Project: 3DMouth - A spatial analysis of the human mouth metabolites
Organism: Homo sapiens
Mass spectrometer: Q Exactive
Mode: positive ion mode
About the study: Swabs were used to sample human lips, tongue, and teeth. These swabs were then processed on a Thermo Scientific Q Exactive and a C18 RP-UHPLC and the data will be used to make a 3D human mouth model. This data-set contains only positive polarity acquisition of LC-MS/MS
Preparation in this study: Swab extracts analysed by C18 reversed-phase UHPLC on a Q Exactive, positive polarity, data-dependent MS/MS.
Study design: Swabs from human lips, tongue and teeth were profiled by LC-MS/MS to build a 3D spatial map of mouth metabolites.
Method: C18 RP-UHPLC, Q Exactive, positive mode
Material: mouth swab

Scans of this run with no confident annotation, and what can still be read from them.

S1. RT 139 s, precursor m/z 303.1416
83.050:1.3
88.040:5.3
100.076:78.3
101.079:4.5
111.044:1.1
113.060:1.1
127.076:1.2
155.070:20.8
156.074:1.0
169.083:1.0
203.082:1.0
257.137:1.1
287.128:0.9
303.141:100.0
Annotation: The ion is C12H24NaO7+. This ion alone may not settle the call.

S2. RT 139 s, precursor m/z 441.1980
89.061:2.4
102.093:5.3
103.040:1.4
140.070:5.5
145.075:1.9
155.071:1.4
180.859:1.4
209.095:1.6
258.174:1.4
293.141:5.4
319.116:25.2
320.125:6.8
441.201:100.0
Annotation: Ion formula probably C23H26N6NaO2+. This ion alone may not settle the call. Confidence 0.62.
Peaks:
- m/z 140.070 C7H10NO2+
- m/z 209.095 C13H14NaO+
- m/z 293.141 C17H17N4O+
- m/z 319.116 C16H16N4NaO2+
- m/z 320.125 C16H17N4NaO2+•
- m/z 441.201 C23H26N6NaO2+ precursor

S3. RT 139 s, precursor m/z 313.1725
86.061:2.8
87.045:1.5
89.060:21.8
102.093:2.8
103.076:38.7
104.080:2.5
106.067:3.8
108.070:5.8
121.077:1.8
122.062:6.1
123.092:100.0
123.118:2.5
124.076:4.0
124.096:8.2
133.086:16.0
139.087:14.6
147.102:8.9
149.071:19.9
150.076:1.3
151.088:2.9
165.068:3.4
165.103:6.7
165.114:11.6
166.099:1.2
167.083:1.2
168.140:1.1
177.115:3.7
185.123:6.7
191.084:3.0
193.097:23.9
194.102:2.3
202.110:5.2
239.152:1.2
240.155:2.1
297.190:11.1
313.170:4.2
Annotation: Small ions: 123.092 C7H11N2+, 89.060 C4H9O2+. Often a marker: 89.060 (polyethylene glycol unit); isomers are possible. No formula scored well. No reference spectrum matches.

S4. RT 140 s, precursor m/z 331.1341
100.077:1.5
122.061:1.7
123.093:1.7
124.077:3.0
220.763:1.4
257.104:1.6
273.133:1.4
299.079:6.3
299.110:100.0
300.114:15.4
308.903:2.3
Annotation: Neutral losses: CH4O to 299.110. Ranked ion formulas (unconfirmed): C16H25Cl2N2O+, score 0.11. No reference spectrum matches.

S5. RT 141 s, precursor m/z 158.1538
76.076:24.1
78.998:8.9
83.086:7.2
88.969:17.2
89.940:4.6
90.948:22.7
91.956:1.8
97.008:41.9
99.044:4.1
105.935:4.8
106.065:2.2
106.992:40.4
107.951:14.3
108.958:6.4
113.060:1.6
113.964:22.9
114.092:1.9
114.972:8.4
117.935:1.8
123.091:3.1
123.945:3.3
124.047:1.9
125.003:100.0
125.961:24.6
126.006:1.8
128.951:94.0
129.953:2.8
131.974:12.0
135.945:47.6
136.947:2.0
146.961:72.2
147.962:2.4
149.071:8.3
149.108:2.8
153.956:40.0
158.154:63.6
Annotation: Likely formula C9H19NO ([M+H]+, ion C9H20NO+). Much of the strong signal is not assigned to this ion.

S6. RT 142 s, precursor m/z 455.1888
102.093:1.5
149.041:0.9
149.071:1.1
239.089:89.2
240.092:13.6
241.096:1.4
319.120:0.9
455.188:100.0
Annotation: Ion formula probably C20H32NaO10+. This ion alone may not settle the call. Confidence 0.73.
Peaks:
- m/z 239.089 C10H16NaO5+
- m/z 455.188 C20H32NaO10+ precursor

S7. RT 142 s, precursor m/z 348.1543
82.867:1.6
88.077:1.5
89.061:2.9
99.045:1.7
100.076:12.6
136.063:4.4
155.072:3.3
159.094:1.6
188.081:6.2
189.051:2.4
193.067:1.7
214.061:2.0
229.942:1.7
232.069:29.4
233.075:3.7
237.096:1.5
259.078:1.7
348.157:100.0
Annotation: Small ions: 100.076 C5H10NO+, 99.045 C5H7O2+, 89.061 C4H9O2+, 88.077 C4H10NO+. No formula scored well. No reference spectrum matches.

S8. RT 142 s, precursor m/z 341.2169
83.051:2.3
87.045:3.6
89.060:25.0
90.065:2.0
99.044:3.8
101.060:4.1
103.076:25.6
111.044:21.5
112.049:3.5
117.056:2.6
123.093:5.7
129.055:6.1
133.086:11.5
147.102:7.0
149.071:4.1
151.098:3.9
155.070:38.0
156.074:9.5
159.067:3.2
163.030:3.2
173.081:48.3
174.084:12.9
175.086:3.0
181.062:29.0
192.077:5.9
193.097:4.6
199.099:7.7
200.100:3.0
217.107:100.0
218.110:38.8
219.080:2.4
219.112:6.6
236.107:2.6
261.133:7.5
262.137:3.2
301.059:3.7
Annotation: Ion formula probably C15H33O8+. Much of the strong signal is not assigned to this ion.

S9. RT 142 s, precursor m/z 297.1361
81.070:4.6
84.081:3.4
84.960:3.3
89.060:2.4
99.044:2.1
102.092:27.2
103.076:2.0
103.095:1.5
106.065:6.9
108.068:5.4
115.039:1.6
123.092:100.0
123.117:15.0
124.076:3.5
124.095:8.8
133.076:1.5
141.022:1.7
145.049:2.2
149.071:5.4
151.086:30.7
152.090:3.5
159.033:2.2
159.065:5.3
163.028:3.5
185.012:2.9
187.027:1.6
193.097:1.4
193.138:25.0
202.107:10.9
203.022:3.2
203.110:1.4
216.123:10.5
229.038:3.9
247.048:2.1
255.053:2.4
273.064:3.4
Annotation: Small ions: 123.117 C9H15+, 123.092 C7H11N2+, 106.065 C7H8N+. Ranked ion formulas (unconfirmed): C15H22ClN2O2+, score 0.11. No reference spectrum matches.

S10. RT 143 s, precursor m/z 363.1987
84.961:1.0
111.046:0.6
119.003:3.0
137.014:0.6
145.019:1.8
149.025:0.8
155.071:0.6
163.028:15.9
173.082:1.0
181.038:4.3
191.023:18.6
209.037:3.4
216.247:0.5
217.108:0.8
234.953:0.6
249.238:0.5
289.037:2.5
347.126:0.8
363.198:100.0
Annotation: Ion formula probably C15H32NaO8+. This ion alone may not settle the call.

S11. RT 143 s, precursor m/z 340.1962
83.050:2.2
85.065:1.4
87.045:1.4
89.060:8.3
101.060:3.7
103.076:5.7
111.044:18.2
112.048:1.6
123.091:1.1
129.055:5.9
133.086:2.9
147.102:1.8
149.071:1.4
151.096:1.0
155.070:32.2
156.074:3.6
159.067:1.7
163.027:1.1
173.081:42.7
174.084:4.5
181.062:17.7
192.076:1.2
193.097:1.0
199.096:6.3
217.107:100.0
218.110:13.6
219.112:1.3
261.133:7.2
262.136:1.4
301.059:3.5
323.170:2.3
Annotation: Likely formula C14H26O8 ([M+NH4]+, ion C14H30NO8+). Much of the strong signal is not assigned to this ion.

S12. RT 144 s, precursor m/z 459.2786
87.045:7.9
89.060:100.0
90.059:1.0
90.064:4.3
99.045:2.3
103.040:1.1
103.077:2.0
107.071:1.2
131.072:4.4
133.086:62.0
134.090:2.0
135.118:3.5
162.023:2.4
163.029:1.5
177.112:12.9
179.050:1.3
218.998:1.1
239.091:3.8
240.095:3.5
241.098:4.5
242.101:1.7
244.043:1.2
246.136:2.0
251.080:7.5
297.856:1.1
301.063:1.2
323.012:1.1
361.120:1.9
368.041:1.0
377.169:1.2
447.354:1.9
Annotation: [M+H]+ of C20H42O11, probably decaethylene glycol, OCCOCCOCCOCCOCCOCCOCCOCCOCCOCCO. Confidence 0.89.
Chance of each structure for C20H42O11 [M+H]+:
- decaethylene glycol, OCCOCCOCCOCCOCCOCCOCCOCCOCCOCCO 89%
- none of these 11%
Peaks:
- m/z 87.045 C4H7O2+
- m/z 89.060 C4H9O2+
- m/z 177.112 C8H17O4+

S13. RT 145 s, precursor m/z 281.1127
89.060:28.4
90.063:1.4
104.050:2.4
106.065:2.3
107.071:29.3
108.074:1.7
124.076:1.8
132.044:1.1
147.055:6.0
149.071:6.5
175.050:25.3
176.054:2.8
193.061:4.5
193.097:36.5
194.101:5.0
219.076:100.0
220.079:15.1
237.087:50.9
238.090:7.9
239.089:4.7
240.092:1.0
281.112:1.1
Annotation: Small ions: 107.071 C4H11O3+, 89.060 C4H9O2+. Often a marker: 89.060 (polyethylene glycol unit); isomers are possible. Ranked ion formulas (unconfirmed): C13H17N2O5+, score 0.40. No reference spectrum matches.

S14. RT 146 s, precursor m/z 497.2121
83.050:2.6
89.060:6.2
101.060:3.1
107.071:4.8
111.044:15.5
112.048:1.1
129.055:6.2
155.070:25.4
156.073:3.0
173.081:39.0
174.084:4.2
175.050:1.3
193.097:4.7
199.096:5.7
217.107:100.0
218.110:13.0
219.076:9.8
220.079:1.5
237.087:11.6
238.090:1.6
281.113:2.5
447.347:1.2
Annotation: Reads as magnesium adduct ion (MgC17H37N4O9S+). A better scan would help confirm this. Confidence 0.80.

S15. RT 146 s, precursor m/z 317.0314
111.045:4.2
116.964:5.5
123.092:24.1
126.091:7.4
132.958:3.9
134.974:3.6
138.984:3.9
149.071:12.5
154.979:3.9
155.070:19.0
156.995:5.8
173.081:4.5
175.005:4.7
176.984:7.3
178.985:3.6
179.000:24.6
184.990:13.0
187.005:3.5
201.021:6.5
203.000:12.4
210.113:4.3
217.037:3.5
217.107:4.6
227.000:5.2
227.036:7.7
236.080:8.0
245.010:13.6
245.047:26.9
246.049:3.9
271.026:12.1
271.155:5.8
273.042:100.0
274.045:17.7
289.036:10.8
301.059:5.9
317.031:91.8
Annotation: Neutral losses: CO to 289.036, CO2 to 273.042, CH2O2 to 271.026, C5H8O4 to 184.990. No formula scored well. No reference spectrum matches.

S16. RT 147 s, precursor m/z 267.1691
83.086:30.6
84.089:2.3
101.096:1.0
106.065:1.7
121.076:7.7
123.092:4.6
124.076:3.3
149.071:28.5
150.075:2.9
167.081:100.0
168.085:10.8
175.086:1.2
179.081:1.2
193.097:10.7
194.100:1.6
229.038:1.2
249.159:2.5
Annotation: Ion formula probably C14H23N2O3+. Confidence 0.86.
Peaks:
- m/z 83.086 C6H11+
- m/z 121.076 C7H9N2+
- m/z 123.092 C7H11N2+
- m/z 149.071 C8H9N2O+
- m/z 167.081 C8H11N2O2+
- m/z 193.097 C10H13N2O2+ (loss of C4H10O)
